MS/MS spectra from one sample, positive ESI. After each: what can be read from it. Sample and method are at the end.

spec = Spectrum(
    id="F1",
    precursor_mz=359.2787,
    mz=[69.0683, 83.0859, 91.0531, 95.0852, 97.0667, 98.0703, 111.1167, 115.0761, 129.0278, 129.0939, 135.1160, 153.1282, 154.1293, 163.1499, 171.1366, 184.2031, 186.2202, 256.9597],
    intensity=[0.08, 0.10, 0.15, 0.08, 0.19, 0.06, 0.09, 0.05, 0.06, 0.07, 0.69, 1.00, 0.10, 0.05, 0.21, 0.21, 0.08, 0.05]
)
Likely formula C20H38O5 ([M+H]+, ion C20H39O5+). tR 7.3 min.

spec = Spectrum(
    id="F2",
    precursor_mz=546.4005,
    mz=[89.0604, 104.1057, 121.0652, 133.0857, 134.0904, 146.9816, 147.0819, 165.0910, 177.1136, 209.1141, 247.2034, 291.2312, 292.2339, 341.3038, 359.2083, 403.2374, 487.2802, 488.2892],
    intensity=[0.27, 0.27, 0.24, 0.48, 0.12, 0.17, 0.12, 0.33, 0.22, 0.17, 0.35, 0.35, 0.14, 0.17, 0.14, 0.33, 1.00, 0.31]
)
Composition C29H56NO8+; not identified further. tR 7.3 min.
Annotated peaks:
  121.0652 C8H9O+
  165.0910 C10H13O2+
  247.2034 C17H27O+
  291.2312 C19H31O2+
  341.3038 C21H41O3+

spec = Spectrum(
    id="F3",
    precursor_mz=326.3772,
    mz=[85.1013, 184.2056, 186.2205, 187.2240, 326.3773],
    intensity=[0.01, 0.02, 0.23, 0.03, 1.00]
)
Likely Didecyl-dimethylammonium, CCCCCCCCCC[N+](C)(C)CCCCCCCCCC or a close isomer (C22H48N, [M]+). Likely class: Organonitrogen compounds. tR 7.3 min.
Structure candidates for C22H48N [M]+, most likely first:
  Didecyl-dimethylammonium, CCCCCCCCCC[N+](C)(C)CCCCCCCCCC (0.81)
  something else (0.19)
Annotated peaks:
  184.2056 C12H26N+ (C10H22 lost)
  186.2205 C12H28N+ (C10H20 lost)
  326.3773 C22H48N+ precursor

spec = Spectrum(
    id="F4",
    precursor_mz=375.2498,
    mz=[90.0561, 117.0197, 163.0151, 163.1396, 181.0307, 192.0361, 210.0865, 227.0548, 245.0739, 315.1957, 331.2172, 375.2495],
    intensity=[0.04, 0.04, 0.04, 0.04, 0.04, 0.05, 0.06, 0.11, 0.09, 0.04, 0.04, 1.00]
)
Best ion formula, uncertain: C21H36NaO4+. This ion alone may not settle the call. tR 7.4 min.

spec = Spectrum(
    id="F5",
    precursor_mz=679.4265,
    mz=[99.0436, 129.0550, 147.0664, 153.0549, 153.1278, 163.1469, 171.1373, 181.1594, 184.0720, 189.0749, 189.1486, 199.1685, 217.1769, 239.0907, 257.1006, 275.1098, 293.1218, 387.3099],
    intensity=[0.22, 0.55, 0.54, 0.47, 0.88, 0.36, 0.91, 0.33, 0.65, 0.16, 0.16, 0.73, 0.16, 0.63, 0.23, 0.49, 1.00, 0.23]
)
Low-mass fragments fit 153.1278 C10H17O+. tR 7.4 min.

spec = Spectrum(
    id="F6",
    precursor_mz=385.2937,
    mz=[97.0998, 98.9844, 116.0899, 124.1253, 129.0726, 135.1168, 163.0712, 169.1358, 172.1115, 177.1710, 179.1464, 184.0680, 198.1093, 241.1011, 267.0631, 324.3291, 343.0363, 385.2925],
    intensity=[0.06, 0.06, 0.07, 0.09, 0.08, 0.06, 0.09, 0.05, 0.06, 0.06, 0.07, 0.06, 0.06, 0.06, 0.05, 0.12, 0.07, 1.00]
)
Best ion formula, uncertain: C22H41O5+. This scan alone may not settle the call. tR 7.6 min.

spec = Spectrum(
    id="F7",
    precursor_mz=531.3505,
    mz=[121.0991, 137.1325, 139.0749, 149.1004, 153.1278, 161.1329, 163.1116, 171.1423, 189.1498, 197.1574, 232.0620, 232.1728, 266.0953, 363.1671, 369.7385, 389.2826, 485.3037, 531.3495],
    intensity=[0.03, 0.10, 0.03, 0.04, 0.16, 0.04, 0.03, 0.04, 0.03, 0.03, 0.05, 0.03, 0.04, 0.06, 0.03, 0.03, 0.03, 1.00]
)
Composition C28H51O9+; not identified further. This scan alone may not settle the call. tR 7.7 min.

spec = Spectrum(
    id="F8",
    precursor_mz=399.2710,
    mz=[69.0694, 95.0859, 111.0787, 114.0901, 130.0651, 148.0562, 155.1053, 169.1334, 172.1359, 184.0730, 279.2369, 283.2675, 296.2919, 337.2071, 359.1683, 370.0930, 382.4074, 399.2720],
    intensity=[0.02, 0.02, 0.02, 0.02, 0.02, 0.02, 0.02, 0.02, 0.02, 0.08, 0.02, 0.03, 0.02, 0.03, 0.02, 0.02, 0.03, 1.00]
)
Low-mass fragments fit 130.0651 C9H8N+, 95.0859 C7H11+, 69.0694 C5H9+. Often a marker: 130.0651 (indole methylene); isomers are possible. tR 7.9 min.

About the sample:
Instrument: impact
Preparation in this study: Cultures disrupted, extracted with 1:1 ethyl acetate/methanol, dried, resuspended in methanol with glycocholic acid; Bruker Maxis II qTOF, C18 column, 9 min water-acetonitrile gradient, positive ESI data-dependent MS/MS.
Run details: medium: SDSU artificial sputum medium; time: 72 h; setting: static 24-well plate, 37 C; run type: medium control
Title: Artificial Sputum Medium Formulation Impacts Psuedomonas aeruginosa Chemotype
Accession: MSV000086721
